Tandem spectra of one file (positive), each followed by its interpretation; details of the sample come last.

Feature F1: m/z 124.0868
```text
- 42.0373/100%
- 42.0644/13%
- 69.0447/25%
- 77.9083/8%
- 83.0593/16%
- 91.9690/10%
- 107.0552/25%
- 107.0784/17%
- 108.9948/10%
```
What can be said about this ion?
Likely formula C6H9N3 ([M+H]+, ion C6H10N3+). Some main peaks are unassigned, so the spectrum may be mixed. tR 3 s.

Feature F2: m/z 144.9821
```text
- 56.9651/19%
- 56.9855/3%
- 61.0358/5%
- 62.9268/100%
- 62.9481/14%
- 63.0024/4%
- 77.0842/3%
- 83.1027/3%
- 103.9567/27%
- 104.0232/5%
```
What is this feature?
Likely inorganic or metal-containing ion. This scan alone may not settle the call. Confidence 0.67. tR 3 s.

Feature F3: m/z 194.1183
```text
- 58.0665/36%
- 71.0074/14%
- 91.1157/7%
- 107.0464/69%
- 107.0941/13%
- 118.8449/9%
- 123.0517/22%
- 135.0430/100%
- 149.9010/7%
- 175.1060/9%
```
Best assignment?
The ion is C11H16NO2+. This scan alone may not settle the call. tR 8 s.

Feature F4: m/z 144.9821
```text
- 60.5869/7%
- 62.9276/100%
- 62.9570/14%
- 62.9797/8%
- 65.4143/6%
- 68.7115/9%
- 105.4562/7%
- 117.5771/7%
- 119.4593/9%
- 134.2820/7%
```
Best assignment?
Likely inorganic or metal-containing ion. This scan alone may not settle the call. Confidence 0.68. tR 22 s.

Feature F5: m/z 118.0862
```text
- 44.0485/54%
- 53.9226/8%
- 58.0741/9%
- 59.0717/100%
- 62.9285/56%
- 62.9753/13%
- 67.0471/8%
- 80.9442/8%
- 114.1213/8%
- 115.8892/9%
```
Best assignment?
The ion is C5H12NO2+. tR 27 s.

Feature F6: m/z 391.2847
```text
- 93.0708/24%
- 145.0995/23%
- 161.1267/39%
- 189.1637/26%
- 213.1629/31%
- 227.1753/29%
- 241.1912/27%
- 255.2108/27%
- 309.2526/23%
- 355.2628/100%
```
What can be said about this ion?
The ion is C24H39O4+. tR 47 s.

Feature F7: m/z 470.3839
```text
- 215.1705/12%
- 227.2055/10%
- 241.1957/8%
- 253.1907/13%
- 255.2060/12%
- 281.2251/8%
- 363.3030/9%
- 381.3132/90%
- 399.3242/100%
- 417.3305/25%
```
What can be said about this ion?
Tentatively 5beta-Bufol, CC(CCCC(C)(O)CO)C1CCC2C3C(O)CC4CC(O)CCC4(C)C3CC(O)C12C or a related isomer (C27H48O5, [M+NH4]+). Confidence 0.58. tR 48 s.
Structure candidates for C27H48O5 [M+NH4]+, most likely first: 14% 5beta-Bufol, CC(CCCC(C)(O)CO)C1CCC2C3C(O)CC4CC(O)CCC4(C)C3CC(O)C12C; 14% 5b-Cholestane-3a,7a,12a,23R,25-pentol, CC(CC(O)CC(C)(C)O)C1CCC2C3C(O)CC4CC(O)CCC4(C)C3CC(O)C12C; 6% CC(CO)CC(O)CC(C)C1CCC2C3C(O)CC4CC(O)CCC4(C)C3CC(O)C12C; 66% none of these
Peaks: 241.1957: C18H25+; 381.3132: C27H41O+ loss of H11NO4; 399.3242: C27H43O2+ loss of H9NO3

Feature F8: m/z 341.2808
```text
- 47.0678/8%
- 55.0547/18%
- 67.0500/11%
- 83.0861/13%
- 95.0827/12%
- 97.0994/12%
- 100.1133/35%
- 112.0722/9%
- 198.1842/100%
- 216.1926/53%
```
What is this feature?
Low-mass fragments fit 83.0861 C6H11+, 55.0547 C4H7+. No confident formula. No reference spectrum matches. tR 50 s.

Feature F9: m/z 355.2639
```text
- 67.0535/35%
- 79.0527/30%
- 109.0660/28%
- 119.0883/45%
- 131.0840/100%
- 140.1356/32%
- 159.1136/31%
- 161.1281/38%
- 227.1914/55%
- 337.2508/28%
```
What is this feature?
Ion formula probably C24H35O2+. This scan alone may not settle the call. Some main peaks are unassigned, so the spectrum may be mixed. tR 54 s.

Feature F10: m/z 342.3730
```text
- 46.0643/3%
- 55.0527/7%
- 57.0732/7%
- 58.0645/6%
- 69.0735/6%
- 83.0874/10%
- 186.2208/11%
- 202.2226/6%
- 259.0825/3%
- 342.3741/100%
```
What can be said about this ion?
Low-mass fragments fit 58.0645 C3H8N+, 46.0643 C2H8N+. No confident formula. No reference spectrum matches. tR 57 s.

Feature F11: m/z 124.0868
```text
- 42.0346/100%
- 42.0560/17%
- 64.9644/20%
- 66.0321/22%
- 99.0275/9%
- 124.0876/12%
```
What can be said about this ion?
Likely formula C6H9N3 ([M+H]+, ion C6H10N3+). Confidence 0.80. tR 58 s.
Structure candidates for C6H9N3 [M+H]+, most likely first: 33% 2-amino-4,6-dimethylpyrimidine, Cc1cc(C)nc(N)n1; 9% 2,5-dimethylpyrimidin-4-amine, Cc1ncc(C)c(N)n1; 58% none of these
Peaks: 42.0346: C2H4N+ loss of C4H6N2; 124.0876: C6H10N3+ precursor

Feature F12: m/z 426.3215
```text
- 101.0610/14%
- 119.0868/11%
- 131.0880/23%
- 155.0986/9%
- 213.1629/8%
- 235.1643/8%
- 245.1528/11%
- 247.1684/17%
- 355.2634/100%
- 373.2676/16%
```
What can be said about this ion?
Likely cholic acid, CC(CCC(=O)O)C1CCC2C3C(O)CC4CC(O)CCC4(C)C3CC(O)C12C or a close isomer (C24H40O5, [M+NH4]+). Confidence 0.88. tR 62 s.
Structure candidates for C24H40O5 [M+NH4]+, most likely first: 7% cholic acid, CC(CCC(=O)O)C1CCC2C3C(O)CC4CC(O)CCC4(C)C3CC(O)C12C; 5% 1beta,3alpha,7alpha-Trihydroxy-5beta-cholan-24-oic Acid, CC(CCC(=O)O)C1CCC2C3C(O)CC4CC(O)CC(O)C4(C)C3CCC12C; 4% avicholic acid, CC(CCC(=O)O)C1C(O)CC2C3C(O)CC4CC(O)CCC4(C)C3CCC21C; 4% CC(CCC(=O)O)C1CCC2C3C(CCC12C)C1(C)CCC(O)CC1CC3(O)O; 3% CC(CCC(=O)O)C1CC(O)C2C3CCC4CC(O)CCC4(C)C3C(O)CC12C; 77% none of these
Peaks: 213.1629: C16H21+; 355.2634: C24H35O2+ loss of H9NO3

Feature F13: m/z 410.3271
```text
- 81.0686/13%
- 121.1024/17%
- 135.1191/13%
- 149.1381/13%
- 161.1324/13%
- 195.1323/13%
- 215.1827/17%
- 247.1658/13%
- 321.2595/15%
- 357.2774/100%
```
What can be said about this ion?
The ion is C24H44NO4+. This scan alone may not settle the call. Confidence 0.98. tR 63 s.
Peaks: 81.0686: C6H9+; 161.1324: C12H17+; 357.2774: C24H37O2+ loss of 2 H2O + NH3

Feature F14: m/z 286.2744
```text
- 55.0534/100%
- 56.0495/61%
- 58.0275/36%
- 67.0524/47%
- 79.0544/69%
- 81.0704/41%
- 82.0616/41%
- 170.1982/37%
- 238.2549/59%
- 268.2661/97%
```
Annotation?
A weak lead: SPB 17:1;O2, C17H35NO2, [M+H]+. Confidence 0.58. tR 66 s.
Peaks: 55.0534: C4H7+; 56.0495: C3H6N+; 58.0275: C2H4NO+; 79.0544: C6H7+; 81.0704: C6H9+

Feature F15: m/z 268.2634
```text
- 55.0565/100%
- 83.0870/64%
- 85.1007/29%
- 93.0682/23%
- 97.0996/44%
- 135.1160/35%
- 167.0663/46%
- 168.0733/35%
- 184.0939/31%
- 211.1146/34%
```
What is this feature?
Ion formula probably C17H34NO+. Some main peaks are unassigned, so the spectrum may be mixed. tR 66 s.

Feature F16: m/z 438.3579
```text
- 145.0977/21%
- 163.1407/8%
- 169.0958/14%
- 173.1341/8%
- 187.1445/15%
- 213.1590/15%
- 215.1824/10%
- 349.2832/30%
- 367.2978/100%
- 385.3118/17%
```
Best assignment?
Likely formula C26H44O4 ([M+NH4]+, ion C26H48NO4+). Likely class: Steroids and steroid derivatives. Confidence 0.80. tR 67 s.
Structure candidates for C26H44O4 [M+NH4]+, most likely first: 8% CCC(=O)CCC(C)C1CCC2C3C(O)CC4CC(O)CCC4(C)C3CC(O)C12C; 5% CC(CCCCC(=O)O)C1CCC2C1C(C)CC1C2C(O)CC2CC(O)CCC21C; 4% Dihomoursodeoxycholic acid, CC(CCCCC(=O)O)C1CCC2C3C(O)CC4CC(O)CCC4(C)C3CCC12C; 3% CCC1CCC2(C)C(C1)CC(O)C1C2CC(O)C2(C)C(C(C)CCC(=O)O)CCC12; 80% none of these
Peaks: 367.2978: C26H39O+ loss of H9NO3; 385.3118: C26H41O2+ loss of 2 H2O + NH3

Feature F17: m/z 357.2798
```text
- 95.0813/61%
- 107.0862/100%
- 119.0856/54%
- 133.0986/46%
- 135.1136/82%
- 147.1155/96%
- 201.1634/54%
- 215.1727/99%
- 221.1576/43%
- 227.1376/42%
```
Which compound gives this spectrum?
The ion is C24H37O2+. Some main peaks are unassigned, so the spectrum may be mixed. tR 69 s.

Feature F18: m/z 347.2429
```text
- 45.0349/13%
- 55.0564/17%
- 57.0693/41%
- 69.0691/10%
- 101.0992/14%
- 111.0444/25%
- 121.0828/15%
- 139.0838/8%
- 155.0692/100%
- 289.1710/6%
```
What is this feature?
Low-mass fragments fit 111.0444 C6H7O2+, 69.0691 C5H9+, 57.0693 C4H9+. Formula candidates: C18H35O6+ (score 0.41, explains 40%). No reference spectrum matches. tR 71 s.

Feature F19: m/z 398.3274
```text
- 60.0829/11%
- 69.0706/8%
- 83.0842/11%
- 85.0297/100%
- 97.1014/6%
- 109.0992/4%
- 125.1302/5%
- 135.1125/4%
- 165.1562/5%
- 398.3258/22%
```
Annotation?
The ion is C23H44NO4+. This scan alone may not settle the call. tR 74 s.

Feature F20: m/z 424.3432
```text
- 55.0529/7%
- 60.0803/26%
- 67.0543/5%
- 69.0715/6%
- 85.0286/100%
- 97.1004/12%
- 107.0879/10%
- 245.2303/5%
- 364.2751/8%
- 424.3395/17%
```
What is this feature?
Formula candidates: C25H46NO4+ (score 0.71, explains 45%). Assuming C25H46NO4+: fragment formulas: 97.1004 C7H13+, 85.0286 C4H5O2+, 67.0543 C5H7+, 60.0803 C3H10N+. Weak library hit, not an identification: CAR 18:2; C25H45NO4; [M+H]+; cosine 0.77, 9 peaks. tR 81 s.

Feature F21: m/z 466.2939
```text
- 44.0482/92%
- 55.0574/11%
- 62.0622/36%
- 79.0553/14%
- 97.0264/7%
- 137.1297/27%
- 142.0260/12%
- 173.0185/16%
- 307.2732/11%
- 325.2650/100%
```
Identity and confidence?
Ion formula probably C22H45NO7P+. This scan alone may not settle the call. tR 84 s.

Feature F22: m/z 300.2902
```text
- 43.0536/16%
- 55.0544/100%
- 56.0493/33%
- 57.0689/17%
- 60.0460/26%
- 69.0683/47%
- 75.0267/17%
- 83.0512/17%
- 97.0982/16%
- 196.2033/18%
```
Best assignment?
Likely formula C18H37NO2 ([M+H]+, ion C18H38NO2+). tR 86 s.

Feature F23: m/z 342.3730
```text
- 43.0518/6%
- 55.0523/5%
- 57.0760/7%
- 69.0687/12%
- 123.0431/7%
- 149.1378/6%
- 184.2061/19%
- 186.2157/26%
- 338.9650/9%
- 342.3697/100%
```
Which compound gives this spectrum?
Ion formula probably C22H48NO+. This scan alone may not settle the call. tR 86 s.

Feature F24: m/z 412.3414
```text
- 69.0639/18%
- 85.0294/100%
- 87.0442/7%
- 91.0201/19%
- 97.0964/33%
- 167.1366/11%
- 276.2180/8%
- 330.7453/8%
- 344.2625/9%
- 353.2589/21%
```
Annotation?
Ion formula probably C24H46NO4+. tR 88 s.

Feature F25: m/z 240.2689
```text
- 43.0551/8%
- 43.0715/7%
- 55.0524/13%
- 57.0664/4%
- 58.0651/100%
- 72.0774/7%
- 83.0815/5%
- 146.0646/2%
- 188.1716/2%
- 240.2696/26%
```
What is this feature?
Formula candidates: C16H34N+ (score 0.59, explains 33%). Top candidate: [M+H]+ of C16H33N. Assuming C16H34N+: fragments: 58.0651 C3H8N+, 43.0551 C3H7+. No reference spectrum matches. tR 90 s.

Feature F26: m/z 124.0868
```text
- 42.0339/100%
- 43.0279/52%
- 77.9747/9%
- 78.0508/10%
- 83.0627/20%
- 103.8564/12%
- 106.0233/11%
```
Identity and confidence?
Tentatively 3,3'-Iminobispropanenitrile, N#CCCNCCC#N (C6H9N3, [M+H]+). Likely class: Organonitrogen compounds. Confidence 0.64. tR 94 s.
Structure candidates for C6H9N3 [M+H]+, most likely first: 64% 3,3'-Iminobispropanenitrile, N#CCCNCCC#N; 15% 2,5-dimethylpyrimidin-4-amine, Cc1ncc(C)c(N)n1; 21% none of these
Peaks: 42.0339: C2H4N+ loss of C4H6N2

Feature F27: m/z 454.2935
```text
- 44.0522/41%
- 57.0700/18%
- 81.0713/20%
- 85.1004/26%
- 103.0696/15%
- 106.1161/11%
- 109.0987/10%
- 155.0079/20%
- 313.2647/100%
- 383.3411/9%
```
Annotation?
Ion formula probably C21H45NO7P+. Likely class: Glycerophospholipids. Confidence 0.89. tR 95 s.
Peaks: 57.0700: C4H9+; 85.1004: C6H13+

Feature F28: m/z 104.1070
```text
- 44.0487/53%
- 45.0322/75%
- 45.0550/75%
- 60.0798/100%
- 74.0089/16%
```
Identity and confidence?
The ion is C5H14NO+. tR 103 s.

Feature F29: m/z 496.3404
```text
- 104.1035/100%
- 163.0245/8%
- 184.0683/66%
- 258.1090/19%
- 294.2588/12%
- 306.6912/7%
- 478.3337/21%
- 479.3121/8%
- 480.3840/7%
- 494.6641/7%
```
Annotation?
The ion is C24H51NO7P+. This scan alone may not settle the call. Some main peaks are unassigned, so the spectrum may be mixed. tR 103 s.

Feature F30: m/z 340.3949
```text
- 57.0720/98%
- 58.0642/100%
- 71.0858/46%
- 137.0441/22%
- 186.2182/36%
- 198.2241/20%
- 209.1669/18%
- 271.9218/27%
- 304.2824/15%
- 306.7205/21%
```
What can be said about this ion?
Low-mass fragments fit 71.0858 C5H11+, 58.0642 C3H8N+. No confident formula. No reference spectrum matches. tR 127 s.

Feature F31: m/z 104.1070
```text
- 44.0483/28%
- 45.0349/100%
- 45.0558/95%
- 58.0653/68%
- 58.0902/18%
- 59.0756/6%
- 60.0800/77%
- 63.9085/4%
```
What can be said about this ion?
The ion is C5H14NO+. This scan alone may not settle the call. tR 138 s.

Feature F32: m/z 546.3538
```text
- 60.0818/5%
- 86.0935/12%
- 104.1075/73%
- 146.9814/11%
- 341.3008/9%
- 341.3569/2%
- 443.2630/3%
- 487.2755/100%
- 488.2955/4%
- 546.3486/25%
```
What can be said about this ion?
A weak lead: LPC 18:0, C26H54NO7P, [M+Na]+. Confidence 0.52. tR 138 s.
Peaks: 104.1075: C5H14NO+; 146.9814: C2H5NaO4P+; 487.2755: C23H45NaO7P+ loss of C3H9N; 546.3486: C26H54NNaO7P+ precursor

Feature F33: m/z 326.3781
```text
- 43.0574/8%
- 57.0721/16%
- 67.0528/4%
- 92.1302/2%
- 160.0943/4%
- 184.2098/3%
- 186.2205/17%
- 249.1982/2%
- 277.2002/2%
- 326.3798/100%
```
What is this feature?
Tentatively Didecyl-dimethylammonium, CCCCCCCCCC[N+](C)(C)CCCCCCCCCC or a related isomer (C22H48N, [M]+). tR 141 s.

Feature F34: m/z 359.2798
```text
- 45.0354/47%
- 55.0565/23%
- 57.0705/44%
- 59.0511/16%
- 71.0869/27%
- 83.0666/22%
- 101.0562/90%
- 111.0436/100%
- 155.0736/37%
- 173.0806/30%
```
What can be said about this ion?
Ion formula probably C20H39O5+. Some main peaks are unassigned, so the spectrum may be mixed. tR 142 s.

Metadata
Organism or sample type: Canis lupus familiaris
Material: colon contents (pooled)
Method: LC-QTOF CSH column, positive mode, MS/MS
Data set: Metabolomics Workbench ST000328 - GNPS - Primary metabolites at different points along dog gastrointestinal tract (CSH chromatography)
Keywords: Metabolomics Workbench, ST000328, Metabolomics
